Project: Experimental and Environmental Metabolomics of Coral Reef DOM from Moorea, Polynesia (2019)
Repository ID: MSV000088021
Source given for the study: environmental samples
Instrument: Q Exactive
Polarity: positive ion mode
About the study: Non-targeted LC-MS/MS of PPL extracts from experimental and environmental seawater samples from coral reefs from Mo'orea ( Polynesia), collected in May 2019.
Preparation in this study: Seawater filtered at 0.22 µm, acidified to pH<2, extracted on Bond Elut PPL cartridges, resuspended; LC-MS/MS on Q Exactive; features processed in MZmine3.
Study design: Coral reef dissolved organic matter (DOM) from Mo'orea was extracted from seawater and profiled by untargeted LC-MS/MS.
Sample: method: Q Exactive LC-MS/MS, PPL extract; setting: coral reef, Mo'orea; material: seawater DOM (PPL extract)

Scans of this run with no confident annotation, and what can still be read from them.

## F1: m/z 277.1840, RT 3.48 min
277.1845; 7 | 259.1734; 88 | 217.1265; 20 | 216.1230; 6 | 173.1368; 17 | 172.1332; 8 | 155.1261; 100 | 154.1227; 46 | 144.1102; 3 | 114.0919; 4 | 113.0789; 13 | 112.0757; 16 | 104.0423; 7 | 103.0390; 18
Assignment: Best ion formula, uncertain: C13H26NO5+. The selected precursor is its M+1 isotope peak.

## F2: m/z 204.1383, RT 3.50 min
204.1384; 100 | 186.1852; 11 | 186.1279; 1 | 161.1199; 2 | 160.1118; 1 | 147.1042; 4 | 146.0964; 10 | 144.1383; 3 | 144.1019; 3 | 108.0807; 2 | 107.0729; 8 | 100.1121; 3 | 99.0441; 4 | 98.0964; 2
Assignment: Best ion formula, uncertain: C13H18NO+.
Annotated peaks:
- 98.0964 C6H12N+ (C7H6O lost)
- 100.1121 C6H14N+ (C7H4O lost)
- 107.0729 C7H9N+•
- 108.0807 C7H10N+ (C6H8O lost)
- 146.0964 C10H12N+ (C3H6O lost)
- 147.1042 C10H13N+•
- 160.1118 C11H14N+ (C2H4O lost)
- 161.1199 C11H15N+•
- 186.1279 C13H16N+ (H2O lost)
- 204.1384 C13H18NO+ (precursor)

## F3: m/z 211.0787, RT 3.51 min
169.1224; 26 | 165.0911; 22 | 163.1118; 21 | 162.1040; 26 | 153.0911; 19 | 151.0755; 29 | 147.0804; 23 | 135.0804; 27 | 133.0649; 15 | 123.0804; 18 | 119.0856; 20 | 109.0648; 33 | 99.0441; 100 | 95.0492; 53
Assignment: Best ion formula, uncertain: C11H15O2S+.
Annotated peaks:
- 95.0492 C6H7O+ (C5H8OS lost)
- 99.0441 C5H7O2+ (C6H8S lost)
- 109.0648 C7H9O+ (C4H6OS lost)
- 119.0856 C9H11+ (C2H4O2S lost)
- 123.0804 C8H11O+ (C3H4OS lost)
- 133.0649 C9H9O+ (C2H6OS lost)
- 135.0804 C9H11O+ (C2H4OS lost)
- 147.0804 C10H11O+ (CH4OS lost)
- 151.0755 C9H11O2+ (C2H4S lost)
- 153.0911 C9H13O2+ (C2H2S lost)
- 162.1040 C11H14O+•
- 163.1118 C11H15O+ (OS lost)
- 165.0911 C10H13O2+ (CH2S lost)

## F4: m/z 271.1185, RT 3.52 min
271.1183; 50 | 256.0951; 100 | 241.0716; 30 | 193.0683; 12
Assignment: Tentative formulas, best first: C14H23OS2+, score 0.31; C13H19O6+, score 0.20.

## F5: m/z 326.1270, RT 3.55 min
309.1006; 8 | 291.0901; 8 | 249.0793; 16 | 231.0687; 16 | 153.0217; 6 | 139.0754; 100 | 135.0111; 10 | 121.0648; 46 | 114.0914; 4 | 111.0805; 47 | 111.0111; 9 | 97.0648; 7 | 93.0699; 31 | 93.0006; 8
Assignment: Tentative formulas, best first: C12H24NO7S+, score 0.88; C15H21ClN3O3+, score 0.12. If right, neutral C12H23NO7S, [M+H]+. If C12H24NO7S+: fragment formulas: 309.1006 C12H21O7S+, 291.0901 C12H19O6S+, 249.0793 C10H17O5S+, 231.0687 C10H15O4S+, 153.0217 C4H9O4S+, 139.0754 C8H11O2+, 135.0111 C4H7O3S+, 121.0648 C8H9O+, 111.0805 C7H11O+, 111.0111 C2H7O3S+, 97.0648 C6H9O+, 93.0699 C7H9+, 93.0006 C2H5O2S+.

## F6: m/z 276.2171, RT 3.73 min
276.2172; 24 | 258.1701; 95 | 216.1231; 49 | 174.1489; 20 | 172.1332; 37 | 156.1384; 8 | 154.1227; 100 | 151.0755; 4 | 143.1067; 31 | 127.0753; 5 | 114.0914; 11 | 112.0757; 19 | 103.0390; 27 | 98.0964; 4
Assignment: Best ion formula, uncertain: C14H30NO4+. This scan alone may not settle the call. Some main peaks are unassigned, so the spectrum may be mixed.

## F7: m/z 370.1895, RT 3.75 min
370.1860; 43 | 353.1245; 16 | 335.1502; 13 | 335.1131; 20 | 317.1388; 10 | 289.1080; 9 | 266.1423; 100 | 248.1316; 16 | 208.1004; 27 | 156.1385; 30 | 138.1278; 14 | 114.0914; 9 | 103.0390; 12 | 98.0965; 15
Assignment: Tentative formulas, best first: C15H32NO7S+, score 0.79. If C15H32NO7S+: fragment formulas: 266.1423 C11H24NO4S+, 248.1316 C11H22NO3S+, 208.1004 C8H18NO3S+, 156.1385 C9H18NO+, 138.1278 C9H16N+, 114.0914 C6H12NO+, 103.0390 C4H7O3+, 98.0965 C6H12N+.

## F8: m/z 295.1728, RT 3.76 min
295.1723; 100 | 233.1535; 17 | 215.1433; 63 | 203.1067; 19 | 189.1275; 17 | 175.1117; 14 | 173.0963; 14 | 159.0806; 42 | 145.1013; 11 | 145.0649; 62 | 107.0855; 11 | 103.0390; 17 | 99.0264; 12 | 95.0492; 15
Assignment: Low-mass fragments fit 145.1013 C11H13+, 107.0855 C8H11+, 95.0492 C6H7O+.

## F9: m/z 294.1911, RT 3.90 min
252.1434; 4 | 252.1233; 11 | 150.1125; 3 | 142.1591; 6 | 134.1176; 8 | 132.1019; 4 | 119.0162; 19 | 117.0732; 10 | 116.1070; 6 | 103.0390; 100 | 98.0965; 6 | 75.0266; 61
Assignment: Low-mass fragments fit 142.1591 C9H20N+, 134.1176 C6H16NO2+, 116.1070 C6H14NO+, 103.0390 C4H7O3+, 98.0965 C6H12N+.

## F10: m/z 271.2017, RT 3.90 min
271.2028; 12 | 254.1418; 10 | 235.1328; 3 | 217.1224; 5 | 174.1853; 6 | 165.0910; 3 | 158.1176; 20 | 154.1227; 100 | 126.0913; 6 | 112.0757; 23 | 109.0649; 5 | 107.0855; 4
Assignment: Best ion formula, uncertain: C14H27N2O3+.
Annotated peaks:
- 109.0649 C7H9O+ (C7H18N2O2 lost)
- 112.0757 C6H10NO+ (C8H17NO2 lost)
- 126.0913 C7H12NO+ (C7H15NO2 lost)
- 154.1227 C9H16NO+ (C5H11NO2 lost)
- 158.1176 C8H16NO2+ (C6H11NO lost)
- 174.1853 C10H24NO+ (C4H3NO2 lost)
- 271.2028 C14H27N2O3+ (precursor)

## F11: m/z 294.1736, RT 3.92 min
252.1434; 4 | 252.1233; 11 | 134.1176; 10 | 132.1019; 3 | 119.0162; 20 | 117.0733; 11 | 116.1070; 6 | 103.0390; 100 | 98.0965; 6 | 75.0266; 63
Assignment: Tentative formulas, best first: C13H28NO4S+, score 0.66. If right, neutral C13H27NO4S, [M+H]+. If C13H28NO4S+: assigned ions: 134.1176 C6H16NO2+, 119.0162 C4H7O2S+, 117.0733 C6H13S+, 116.1070 C6H14NO+, 103.0390 C4H7O3+, 98.0965 C6H12N+, 75.0266 C3H7S+.

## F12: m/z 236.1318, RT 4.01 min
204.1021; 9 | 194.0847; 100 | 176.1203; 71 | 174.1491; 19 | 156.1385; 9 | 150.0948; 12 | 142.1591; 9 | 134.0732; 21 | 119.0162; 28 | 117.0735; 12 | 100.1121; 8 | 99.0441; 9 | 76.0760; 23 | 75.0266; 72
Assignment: Precursor loses C3H6 to 194.0847. Low-mass fragments fit 174.1491 C9H20NO2+, 156.1385 C9H18NO+, 142.1591 C9H20N+, 100.1121 C6H14N+, 76.0760 C3H10NO+.

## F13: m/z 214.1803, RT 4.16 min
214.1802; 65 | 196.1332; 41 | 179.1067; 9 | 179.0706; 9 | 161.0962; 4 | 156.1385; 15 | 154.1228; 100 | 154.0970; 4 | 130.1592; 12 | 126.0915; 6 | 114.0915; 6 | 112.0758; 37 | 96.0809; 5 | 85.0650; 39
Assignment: C12H24NO2+; most likely C12H23NO2 as [M+H]+. No structure assigned.
Annotated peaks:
- 85.0650 C5H9O+ (C7H15NO lost)
- 96.0809 C6H10N+ (C6H14O2 lost)
- 112.0758 C6H10NO+ (C6H14O lost)
- 114.0915 C6H12NO+ (C6H12O lost)
- 126.0915 C7H12NO+ (C5H12O lost)
- 130.1592 C8H20N+ (C4H4O2 lost)
- 154.1228 C9H16NO+ (C3H8O lost)
- 156.1385 C9H18NO+ (C3H6O lost)
- 214.1802 C12H24NO2+ (precursor)

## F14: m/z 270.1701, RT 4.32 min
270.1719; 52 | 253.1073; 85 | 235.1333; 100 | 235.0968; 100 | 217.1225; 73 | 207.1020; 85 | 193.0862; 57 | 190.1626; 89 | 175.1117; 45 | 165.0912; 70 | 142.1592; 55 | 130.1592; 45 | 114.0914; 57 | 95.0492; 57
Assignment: Best ion formula, uncertain: C14H24NO4+.
Annotated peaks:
- 95.0492 C6H7O+ (C8H17NO3 lost)
- 165.0912 C10H13O2+ (C4H11NO2 lost)
- 175.1117 C12H15O+ (C2H9NO3 lost)
- 193.0862 C11H13O3+ (C3H11NO lost)
- 207.1020 C12H15O3+ (C2H9NO lost)
- 217.1225 C14H17O2+ (2 H2O + NH3 lost)
- 235.1333 C14H19O3+ (H2O + NH3 lost)
- 270.1719 C14H24NO4+ (precursor)

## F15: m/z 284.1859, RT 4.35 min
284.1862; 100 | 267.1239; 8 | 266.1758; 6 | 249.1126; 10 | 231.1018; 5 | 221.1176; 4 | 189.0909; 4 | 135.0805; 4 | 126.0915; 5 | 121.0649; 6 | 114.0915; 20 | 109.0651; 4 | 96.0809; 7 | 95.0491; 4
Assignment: Best ion formula, uncertain: C15H26NO4+.
Annotated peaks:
- 95.0491 C6H7O+ (C9H19NO3 lost)
- 96.0809 C6H10N+ (C9H16O4 lost)
- 109.0651 C7H9O+ (C8H17NO3 lost)
- 114.0915 C6H12NO+ (C9H14O3 lost)
- 121.0649 C8H9O+ (C7H17NO3 lost)
- 126.0915 C7H12NO+ (C8H14O3 lost)
- 135.0805 C9H11O+ (C6H15NO3 lost)
- 189.0909 C12H13O2+ (C3H13NO2 lost)
- 221.1176 C13H17O3+ (C2H9NO lost)
- 266.1758 C15H24NO3+ (H2O lost)
- 284.1862 C15H26NO4+ (precursor)

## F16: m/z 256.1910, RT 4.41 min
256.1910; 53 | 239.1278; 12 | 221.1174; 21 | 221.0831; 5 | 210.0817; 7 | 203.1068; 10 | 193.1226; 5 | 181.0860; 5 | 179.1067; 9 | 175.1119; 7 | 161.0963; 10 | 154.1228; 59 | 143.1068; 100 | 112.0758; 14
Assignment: Best ion formula, uncertain: C14H26NO3+. Another ion of the same compound would help confirm this.
Annotated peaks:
- 112.0758 C6H10NO+ (C8H16O2 lost)
- 143.1068 C8H15O2+ (C6H11NO lost)
- 154.1228 C9H16NO+ (C5H10O2 lost)
- 161.0963 C11H13O+ (C3H13NO2 lost)
- 175.1119 C12H15O+ (C2H11NO2 lost)
- 179.1067 C11H15O2+ (C3H11NO lost)
- 193.1226 C12H17O2+ (C2H9NO lost)
- 256.1910 C14H26NO3+ (precursor)

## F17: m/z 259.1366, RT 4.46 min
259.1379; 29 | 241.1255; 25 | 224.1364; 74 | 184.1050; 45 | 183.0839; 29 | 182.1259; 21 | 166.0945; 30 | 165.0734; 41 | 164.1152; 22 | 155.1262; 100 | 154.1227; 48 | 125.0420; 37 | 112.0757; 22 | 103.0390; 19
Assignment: Precursor loses H2O to 241.1255, C2H5NO2 to 184.1050. Low-mass fragments fit 103.0390 C4H7O3+.

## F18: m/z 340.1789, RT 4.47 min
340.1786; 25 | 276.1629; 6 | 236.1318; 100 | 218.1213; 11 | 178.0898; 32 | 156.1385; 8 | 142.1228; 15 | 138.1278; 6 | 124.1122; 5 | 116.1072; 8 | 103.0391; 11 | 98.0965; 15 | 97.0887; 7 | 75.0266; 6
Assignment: Best ion formula, uncertain: C14H30NO6S+. Another ion of the same compound would help confirm this.
Annotated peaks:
- 75.0266 C3H7S+
- 98.0965 C6H12N+
- 103.0391 C4H7O3+
- 116.1072 C6H14NO+
- 124.1122 C8H14N+
- 138.1278 C9H16N+
- 142.1228 C8H16NO+ (C6H14O5S lost)
- 156.1385 C9H18NO+ (C5H12O5S lost)
- 178.0898 C7H16NO2S+ (C7H14O4 lost)
- 218.1213 C10H20NO2S+ (C4H10O4 lost)
- 236.1318 C10H22NO3S+ (C4H8O3 lost)
- 276.1629 C13H26NO3S+ (CH2O2 + H2O lost)
- 340.1786 C14H30NO6S+ (precursor)

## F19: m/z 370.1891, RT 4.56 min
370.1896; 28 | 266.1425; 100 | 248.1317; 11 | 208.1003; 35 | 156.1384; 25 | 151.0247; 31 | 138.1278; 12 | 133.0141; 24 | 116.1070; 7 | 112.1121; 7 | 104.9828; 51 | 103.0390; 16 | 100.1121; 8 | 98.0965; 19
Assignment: Low-mass fragments fit 156.1384 C9H18NO+, 138.1278 C9H16N+, 116.1070 C6H14NO+, 112.1121 C7H14N+, 103.0390 C4H7O3+, 100.1121 C6H14N+, 98.0965 C6H12N+.

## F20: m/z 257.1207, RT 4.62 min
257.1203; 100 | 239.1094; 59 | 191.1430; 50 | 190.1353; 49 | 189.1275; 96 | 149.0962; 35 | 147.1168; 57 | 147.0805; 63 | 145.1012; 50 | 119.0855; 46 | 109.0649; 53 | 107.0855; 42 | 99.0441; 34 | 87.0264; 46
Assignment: C13H21O3S+; most likely C13H20O3S as [M+H]+. No structure assigned.
Annotated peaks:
- 87.0264 C4H7S+ (C9H14O3 lost)
- 99.0441 C5H7O2+ (C8H14OS lost)
- 107.0855 C8H11+ (C5H10O3S lost)
- 109.0649 C7H9O+ (C6H12O2S lost)
- 119.0855 C9H11+ (C4H10O3S lost)
- 145.1012 C11H13+ (C2H8O3S lost)
- 147.0805 C10H11O+ (C3H10O2S lost)
- 147.1168 C11H15+ (C2H6O3S lost)
- 149.0962 C10H13O+ (C3H8O2S lost)
- 189.1275 C13H17O+ (H4O2S lost)
- 190.1353 C13H18O+•
- 191.1430 C13H19O+ (H2O2S lost)
- 239.1094 C13H19O2S+ (H2O lost)
- 257.1203 C13H21O3S+ (precursor)

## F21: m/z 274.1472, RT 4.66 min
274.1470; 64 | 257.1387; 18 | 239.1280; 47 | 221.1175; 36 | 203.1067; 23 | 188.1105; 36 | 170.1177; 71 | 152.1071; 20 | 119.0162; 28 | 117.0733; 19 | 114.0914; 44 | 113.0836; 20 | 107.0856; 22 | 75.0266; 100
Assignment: Best ion formula, uncertain: C13H24NO3S+. Another ion of the same compound would help confirm this.
Annotated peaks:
- 75.0266 C3H7S+ (C10H17NO3 lost)
- 107.0856 C8H11+ (C5H13NO3S lost)
- 114.0914 C6H12NO+ (C7H12O2S lost)
- 117.0733 C6H13S+ (C7H11NO3 lost)
- 119.0162 C4H7O2S+ (C9H17NO lost)
- 152.1071 C9H14NO+ (C4H10O2S lost)
- 170.1177 C9H16NO2+ (C4H8OS lost)
- 188.1105 C9H18NOS+ (C4H6O2 lost)
- 274.1470 C13H24NO3S+ (precursor)

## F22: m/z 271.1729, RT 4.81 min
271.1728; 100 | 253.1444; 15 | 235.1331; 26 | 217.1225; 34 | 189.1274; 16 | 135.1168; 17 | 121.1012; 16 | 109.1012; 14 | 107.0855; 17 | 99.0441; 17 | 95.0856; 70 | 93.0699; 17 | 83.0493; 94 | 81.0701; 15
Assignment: Low-mass fragments fit 135.1168 C10H15+, 121.1012 C9H13+, 109.1012 C8H13+, 107.0855 C8H11+, 99.0441 C5H7O2+, 95.0856 C7H11+, 93.0699 C7H9+, 83.0493 C5H7O+, 81.0701 C6H9+.

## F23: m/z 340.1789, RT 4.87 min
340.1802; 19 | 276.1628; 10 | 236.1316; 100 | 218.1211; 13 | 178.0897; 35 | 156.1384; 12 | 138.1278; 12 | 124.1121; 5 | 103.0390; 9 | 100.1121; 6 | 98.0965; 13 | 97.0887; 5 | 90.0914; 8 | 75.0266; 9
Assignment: Tentative formulas, best first: C14H30NO6S+, score 0.74. If right, neutral C14H29NO6S, [M+H]+. If C14H30NO6S+: assigned ions: 276.1628 C13H26NO3S+, 236.1316 C10H22NO3S+, 218.1211 C10H20NO2S+, 178.0897 C7H16NO2S+, 156.1384 C9H18NO+, 138.1278 C9H16N+, 124.1121 C8H14N+, 103.0390 C4H7O3+, 100.1121 C6H14N+, 98.0965 C6H12N+, 90.0914 C4H12NO+, 75.0266 C3H7S+.

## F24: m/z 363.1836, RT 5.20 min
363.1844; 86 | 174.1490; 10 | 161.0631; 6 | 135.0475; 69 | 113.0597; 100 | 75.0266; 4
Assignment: Low-mass fragments fit 113.0597 C6H9O2+.

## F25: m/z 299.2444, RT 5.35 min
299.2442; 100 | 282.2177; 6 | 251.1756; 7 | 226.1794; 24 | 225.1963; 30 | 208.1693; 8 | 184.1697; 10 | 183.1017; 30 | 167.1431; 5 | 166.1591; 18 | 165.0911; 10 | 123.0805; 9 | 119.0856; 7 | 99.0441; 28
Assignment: Precursor loses NH3 to 282.2177. Low-mass fragments fit 166.1591 C11H20N+, 119.0856 C9H11+, 99.0441 C5H7O2+.

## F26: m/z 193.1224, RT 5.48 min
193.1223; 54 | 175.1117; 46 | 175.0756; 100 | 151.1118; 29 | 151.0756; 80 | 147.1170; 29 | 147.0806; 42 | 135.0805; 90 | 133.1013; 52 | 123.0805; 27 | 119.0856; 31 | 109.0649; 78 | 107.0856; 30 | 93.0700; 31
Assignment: Composition C12H17O2+; not identified further.
Annotated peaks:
- 93.0700 C7H9+ (C5H8O2 lost)
- 107.0856 C8H11+ (C4H6O2 lost)
- 109.0649 C7H9O+ (C5H8O lost)
- 119.0856 C9H11+ (C3H6O2 lost)
- 123.0805 C8H11O+ (C4H6O lost)
- 133.1013 C10H13+ (C2H4O2 lost)
- 135.0805 C9H11O+ (C3H6O lost)
- 147.0806 C10H11O+ (C2H6O lost)
- 147.1170 C11H15+ (CH2O2 lost)
- 151.0756 C9H11O2+ (C3H6 lost)
- 151.1118 C10H15O+ (C2H2O lost)
- 175.1117 C12H15O+ (H2O lost)
- 193.1223 C12H17O2+ (precursor)

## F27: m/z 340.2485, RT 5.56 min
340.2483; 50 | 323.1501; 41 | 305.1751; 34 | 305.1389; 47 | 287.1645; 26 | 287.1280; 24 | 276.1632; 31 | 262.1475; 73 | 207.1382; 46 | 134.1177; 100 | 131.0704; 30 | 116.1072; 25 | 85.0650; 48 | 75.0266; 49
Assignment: Best ion formula, uncertain: C19H34NO4+.
Annotated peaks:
- 85.0650 C5H9O+
- 116.1072 C6H14NO+
- 131.0704 C6H11O3+
- 134.1177 C6H16NO2+
- 207.1382 C13H19O2+ (C6H15NO2 lost)
- 340.2483 C19H34NO4+ (precursor)

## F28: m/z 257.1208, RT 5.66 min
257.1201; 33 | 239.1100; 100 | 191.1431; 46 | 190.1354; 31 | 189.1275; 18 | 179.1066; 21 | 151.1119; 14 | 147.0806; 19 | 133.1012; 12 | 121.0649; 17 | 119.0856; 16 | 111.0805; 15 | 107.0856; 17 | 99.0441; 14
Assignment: C13H21O3S+; most likely C13H20O3S as [M+H]+. No structure assigned.
Annotated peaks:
- 99.0441 C5H7O2+ (C8H14OS lost)
- 107.0856 C8H11+ (C5H10O3S lost)
- 111.0805 C7H11O+ (C6H10O2S lost)
- 119.0856 C9H11+ (C4H10O3S lost)
- 121.0649 C8H9O+ (C5H12O2S lost)
- 133.1012 C10H13+ (C3H8O3S lost)
- 147.0806 C10H11O+ (C3H10O2S lost)
- 151.1119 C10H15O+ (C3H6O2S lost)
- 179.1066 C11H15O2+ (C2H6OS lost)
- 189.1275 C13H17O+ (H4O2S lost)
- 190.1354 C13H18O+•
- 191.1431 C13H19O+ (H2O2S lost)
- 239.1100 C13H19O2S+ (H2O lost)
- 257.1201 C13H21O3S+ (precursor)

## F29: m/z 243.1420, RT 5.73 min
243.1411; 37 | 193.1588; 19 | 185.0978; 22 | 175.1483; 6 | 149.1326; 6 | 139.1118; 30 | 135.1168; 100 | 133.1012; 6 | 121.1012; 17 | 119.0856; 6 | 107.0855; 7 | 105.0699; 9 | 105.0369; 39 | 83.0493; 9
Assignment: Tentative formulas, best first: C13H23O2S+, score 0.57. If C13H23O2S+: fragment formulas: 193.1588 C13H21O+, 175.1483 C13H19+, 149.1326 C11H17+, 139.1118 C9H15O+, 135.1168 C10H15+, 133.1012 C10H13+, 121.1012 C9H13+, 119.0856 C9H11+, 107.0855 C8H11+, 105.0699 C8H9+, 105.0369 C4H9OS+, 83.0493 C5H7O+.
